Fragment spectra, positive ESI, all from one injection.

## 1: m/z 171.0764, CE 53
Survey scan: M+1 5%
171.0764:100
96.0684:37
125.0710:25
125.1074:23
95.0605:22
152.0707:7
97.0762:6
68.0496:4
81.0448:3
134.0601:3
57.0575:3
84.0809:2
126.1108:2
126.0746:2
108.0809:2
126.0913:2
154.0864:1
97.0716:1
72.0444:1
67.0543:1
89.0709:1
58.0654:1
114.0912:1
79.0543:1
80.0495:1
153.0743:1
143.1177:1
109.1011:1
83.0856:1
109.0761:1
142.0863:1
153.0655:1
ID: [M+H]+ of C7H10N2O3; best candidate, uncertain: 1-methyl-5-imidazolelactic acid, Cn1cncc1CC(O)C(=O)O. (p = 0.64). Retention 9.1 min.
Structure candidates for C7H10N2O3 [M+H]+, most likely first: 0.64 1-methyl-5-imidazolelactic acid, Cn1cncc1CC(O)C(=O)O | 0.06 2-hydroxy-3-(1-methylimidazol-4-yl)propanoic acid, Cn1cnc(CC(O)C(=O)O)c1 | 0.30 none of these
Peak formulas, by exact mass: 171.0764: C7H11N2O3+ (precursor) | 125.0710: C6H9N2O+ (CH2O2 lost) | 97.0762: C5H9N2+ (C2H2O3 lost) | 95.0605: C5H7N2+ (C2H4O3 lost) | 84.0809: C5H10N+ (C2HNO3 lost) | 81.0448: C4H5N2+ (C3H6O3 lost) | 68.0496: C4H6N+

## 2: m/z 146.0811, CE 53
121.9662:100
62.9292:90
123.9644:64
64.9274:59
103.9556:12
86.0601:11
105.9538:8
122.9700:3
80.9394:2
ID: Best ion formula, uncertain: C6H12NO3+. The call may need more than this one scan. Much of the strong signal is not assigned to this ion. The spectrum may be mixed. Retention 9.1 min.

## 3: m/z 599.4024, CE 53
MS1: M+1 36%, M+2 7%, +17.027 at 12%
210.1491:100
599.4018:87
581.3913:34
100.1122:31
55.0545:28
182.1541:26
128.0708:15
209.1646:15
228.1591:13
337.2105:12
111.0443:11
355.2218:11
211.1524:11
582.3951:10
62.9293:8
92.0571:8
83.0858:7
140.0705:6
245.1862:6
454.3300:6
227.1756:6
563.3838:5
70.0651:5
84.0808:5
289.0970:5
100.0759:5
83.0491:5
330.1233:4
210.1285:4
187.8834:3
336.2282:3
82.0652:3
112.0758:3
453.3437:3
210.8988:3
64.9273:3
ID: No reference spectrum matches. Candidate ion formulas, none certain: C33H56N2NaO6+, score 0.09. Losses from the precursor: H2O to 581.3913. Small ions: 140.0705 C7H10NO2+, 128.0708 C6H10NO2+, 111.0443 C6H7O2+, 100.1122 C6H14N+, 100.0759 C5H10NO+, 84.0808 C5H10N+, 83.0858 C6H11+, 70.0651 C4H8N+, 55.0545 C4H7+. Retention 9.1 min.

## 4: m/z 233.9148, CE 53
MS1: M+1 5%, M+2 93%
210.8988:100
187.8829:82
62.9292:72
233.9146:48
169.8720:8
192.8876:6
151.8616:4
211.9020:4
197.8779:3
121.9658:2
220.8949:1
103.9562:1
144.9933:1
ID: Reads as inorganic or metal-containing ion. (p = 0.80). Retention 9.2 min.

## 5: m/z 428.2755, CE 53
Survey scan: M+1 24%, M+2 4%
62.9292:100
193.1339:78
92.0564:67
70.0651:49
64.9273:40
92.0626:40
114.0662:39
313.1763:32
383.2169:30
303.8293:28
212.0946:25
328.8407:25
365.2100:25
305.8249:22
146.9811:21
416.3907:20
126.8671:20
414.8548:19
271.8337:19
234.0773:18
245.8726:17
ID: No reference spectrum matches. No confident formula. Small ions: 114.0662 C4H8N3O+, 70.0651 C4H8N+. Retention 9.1 min.

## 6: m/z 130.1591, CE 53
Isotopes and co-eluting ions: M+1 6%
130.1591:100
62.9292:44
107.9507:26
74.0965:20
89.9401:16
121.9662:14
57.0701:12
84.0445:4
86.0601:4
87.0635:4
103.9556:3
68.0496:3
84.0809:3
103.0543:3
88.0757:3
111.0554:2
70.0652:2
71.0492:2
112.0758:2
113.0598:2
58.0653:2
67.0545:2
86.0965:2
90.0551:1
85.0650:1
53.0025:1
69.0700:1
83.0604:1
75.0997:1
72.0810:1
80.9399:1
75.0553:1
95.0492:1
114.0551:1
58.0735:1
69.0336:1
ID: Best ion formula, uncertain: C8H20N+. Retention 9.1 min.

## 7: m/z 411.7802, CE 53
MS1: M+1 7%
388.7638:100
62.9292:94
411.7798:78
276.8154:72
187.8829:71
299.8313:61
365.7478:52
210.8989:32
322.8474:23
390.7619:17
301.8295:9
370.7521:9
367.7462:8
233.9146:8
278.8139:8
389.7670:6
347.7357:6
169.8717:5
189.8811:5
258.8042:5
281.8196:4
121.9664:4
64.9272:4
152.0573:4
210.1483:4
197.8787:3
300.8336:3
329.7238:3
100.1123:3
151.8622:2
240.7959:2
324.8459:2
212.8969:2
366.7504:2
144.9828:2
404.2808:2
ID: Reads as inorganic or metal-containing ion. (p = 0.80). Retention 9.1 min.

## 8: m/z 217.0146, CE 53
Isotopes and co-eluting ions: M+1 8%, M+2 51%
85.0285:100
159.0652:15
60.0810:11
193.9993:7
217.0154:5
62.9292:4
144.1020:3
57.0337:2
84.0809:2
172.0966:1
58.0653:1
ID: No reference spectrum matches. No confident formula. Retention 9.1 min.

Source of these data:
MS platform: Thermo Q Exactive Orbitrap
Study design: Ovarian cancer cell lines OVCAR-5 and CaOV3 and their carboplatin-resistant derivatives were compared by untargeted metabolomics to find features of chemoresistance. Media-only controls, extraction blanks and pooled QCs were also run.
Method: MS/MS positive mode
Run type: pooled QC
Run details: material: Cultured cells; chromatography: HILIC; SeQuant ZIC-pHILIC (150 x 4.2 mm, 5 um)
Data set: Chemoresistant Cancer Cell Lines are Characterized by Migratory, Amino Acid Metabolism, Protein Catabolism and IFN1 Signalling Perturbations
